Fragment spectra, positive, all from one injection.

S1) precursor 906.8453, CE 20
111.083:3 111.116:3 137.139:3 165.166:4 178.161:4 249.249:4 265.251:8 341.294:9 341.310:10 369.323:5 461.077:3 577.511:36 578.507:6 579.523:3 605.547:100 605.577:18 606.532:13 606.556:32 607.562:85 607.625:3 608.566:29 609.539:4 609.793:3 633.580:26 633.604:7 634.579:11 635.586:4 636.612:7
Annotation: Composition C57H112NO6+; not identified further. RT = 9.8 min

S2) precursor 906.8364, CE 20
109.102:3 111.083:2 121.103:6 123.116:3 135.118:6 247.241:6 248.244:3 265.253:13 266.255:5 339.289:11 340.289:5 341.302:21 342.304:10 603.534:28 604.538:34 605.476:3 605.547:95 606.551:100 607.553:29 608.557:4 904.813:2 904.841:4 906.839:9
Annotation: Composition C57H110NO6+; not identified further. Likely class: Glycerolipids. The selected precursor is its M+2 isotope peak. Estimated probability 0.93. RT = 9.5 min

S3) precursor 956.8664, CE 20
113.096:4 123.114:4 137.129:4 138.923:7 243.207:5 246.234:4 261.222:9[C18H29O+] 263.234:9 317.248:6[C21H33O2+] 319.261:4 397.369:5[C25H49O3+] 525.466:5 599.507:67[C39H67O4+] 600.472:5 600.503:30[C38H66NO4+] 601.513:10 658.581:7[C42H76NO4+] 658.603:6[C39H80NO6+] 659.590:100 660.589:29 660.617:30[C39H82NO6+] 661.606:36 661.631:12 662.601:10 823.362:4 921.801:10 940.846:12 956.859:82[C61H114NO6+ precursor]
Annotation: Composition C61H114NO6+; not identified further. Likely class: Glycerolipids. A better scan would help confirm this. Estimated probability 0.97. RT = 9.7 min

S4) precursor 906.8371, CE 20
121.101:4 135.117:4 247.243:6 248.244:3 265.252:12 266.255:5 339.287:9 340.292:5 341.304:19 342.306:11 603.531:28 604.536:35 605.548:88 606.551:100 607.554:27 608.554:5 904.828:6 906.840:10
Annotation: Composition C57H110NO6+; not identified further. Likely class: Glycerolipids. The selected precursor is its M+2 isotope peak. Estimated probability 0.94. RT = 9.5 min

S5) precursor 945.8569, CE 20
160.133:27[C8H18NO2+] 231.223:39 345.266:36[C19H37O5+] 647.570:35 842.248:36 945.860:100[C59H113N2O6+ precursor]
Annotation: Tentative composition C59H113N2O6+. Another ion of the same compound would help confirm this. Estimated probability 0.85. RT = 9.5 min

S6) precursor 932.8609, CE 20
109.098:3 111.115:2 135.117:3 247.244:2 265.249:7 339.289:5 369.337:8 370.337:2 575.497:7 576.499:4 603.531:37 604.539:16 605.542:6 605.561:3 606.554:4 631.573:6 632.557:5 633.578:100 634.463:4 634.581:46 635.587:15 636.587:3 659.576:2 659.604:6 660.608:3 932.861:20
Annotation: Composition C59H114NO6+; not identified further. RT = 9.9 min

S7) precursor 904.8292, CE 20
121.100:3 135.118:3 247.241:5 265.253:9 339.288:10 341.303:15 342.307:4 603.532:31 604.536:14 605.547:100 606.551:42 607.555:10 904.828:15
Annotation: Composition C57H110NO6+; not identified further. RT = 9.5 min

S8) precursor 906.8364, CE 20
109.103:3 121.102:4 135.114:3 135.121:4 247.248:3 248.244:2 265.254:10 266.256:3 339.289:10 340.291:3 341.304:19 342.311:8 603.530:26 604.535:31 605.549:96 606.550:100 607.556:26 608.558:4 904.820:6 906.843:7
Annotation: Composition C57H110NO6+; not identified further. Likely class: Glycerolipids. The selected precursor is its M+2 isotope peak. Estimated probability 0.96. RT = 9.5 min

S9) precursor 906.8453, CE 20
109.099:2 111.119:3 169.156:4 266.247:3 267.259:3 341.293:9 342.303:4[C20H40NO3+] 577.432:10 577.507:14 577.530:14 578.497:2 578.525:7 579.514:2 605.548:100 606.546:31[C38H72NO4+] 606.577:9 607.561:76 608.562:24 609.582:5[C39H77O4+] 633.494:3 633.577:28 634.586:11[C40H76NO4+] 906.841:18
Annotation: Composition C57H112NO6+; not identified further. Likely class: Glycerolipids. Estimated probability 1.00. RT = 9.8 min

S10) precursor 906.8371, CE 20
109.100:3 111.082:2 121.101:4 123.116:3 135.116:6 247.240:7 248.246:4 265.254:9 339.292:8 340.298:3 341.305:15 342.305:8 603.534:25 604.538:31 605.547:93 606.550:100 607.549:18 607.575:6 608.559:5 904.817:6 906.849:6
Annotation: Composition C57H110NO6+; not identified further. Likely class: Glycerolipids. The selected precursor is its M+2 isotope peak. Estimated probability 0.90. RT = 9.5 min

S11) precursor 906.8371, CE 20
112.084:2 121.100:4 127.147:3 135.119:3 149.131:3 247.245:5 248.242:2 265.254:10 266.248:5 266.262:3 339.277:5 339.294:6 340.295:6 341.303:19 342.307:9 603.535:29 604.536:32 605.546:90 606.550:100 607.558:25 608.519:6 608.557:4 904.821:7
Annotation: Composition C57H110NO6+; not identified further. Likely class: Glycerolipids. The selected precursor is its M+2 isotope peak. Estimated probability 0.92. RT = 9.6 min

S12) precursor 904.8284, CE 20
121.100:3 135.117:4 247.242:6[C18H31+] 265.251:10[C18H33O+] 339.288:8 341.304:16[C21H41O3+] 342.307:4 603.530:31 604.536:14 605.547:100 606.549:46 607.553:8 904.830:17[C57H110NO6+ precursor]
Annotation: Composition C57H110NO6+; not identified further. Likely class: Glycerolipids. Estimated probability 1.00. RT = 9.5 min

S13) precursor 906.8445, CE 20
109.098:6 123.117:3 125.075:4 135.126:3 239.231:3 247.234:11 265.253:4[C18H33O+] 313.275:3 341.310:17 411.387:4[C26H51O3+] 577.523:26[C37H69O4+] 578.501:7 578.544:18 595.439:4 605.545:100 605.568:24 606.561:65 607.563:99 608.554:20 608.591:20 609.560:4 609.589:13[C39H77O4+] 633.550:5 633.582:30[C41H77O4+] 634.559:5 634.599:33 635.582:3 906.834:24
Annotation: Composition C57H112NO6+; not identified further. Likely class: Glycerolipids. A better scan would help confirm this. Estimated probability 0.95. RT = 9.9 min

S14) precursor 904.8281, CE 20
121.103:4 135.118:3 247.242:5[C18H31+] 265.251:9 339.287:7 341.304:14[C21H41O3+] 342.309:3 603.532:30[C39H71O4+] 604.534:12 605.548:100 606.551:45 607.554:9 904.831:15[C57H110NO6+ precursor]
Annotation: Composition C57H110NO6+; not identified further. Likely class: Glycerolipids. Estimated probability 1.00. RT = 9.5 min

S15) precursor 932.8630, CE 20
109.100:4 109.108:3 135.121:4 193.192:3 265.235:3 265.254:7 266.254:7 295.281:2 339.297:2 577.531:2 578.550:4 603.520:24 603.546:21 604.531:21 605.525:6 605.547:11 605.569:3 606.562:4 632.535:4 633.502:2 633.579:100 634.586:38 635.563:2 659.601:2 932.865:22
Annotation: Composition C59H114NO6+; not identified further. A better scan would help confirm this. RT = 9.8 min

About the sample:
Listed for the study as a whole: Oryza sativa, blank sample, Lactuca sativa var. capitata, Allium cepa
Mass spectrometer: Waters Xevo G2 Q-Tof
This injection: tissue: flower bud, flower; organism: Glehnia littoralis
Dataset: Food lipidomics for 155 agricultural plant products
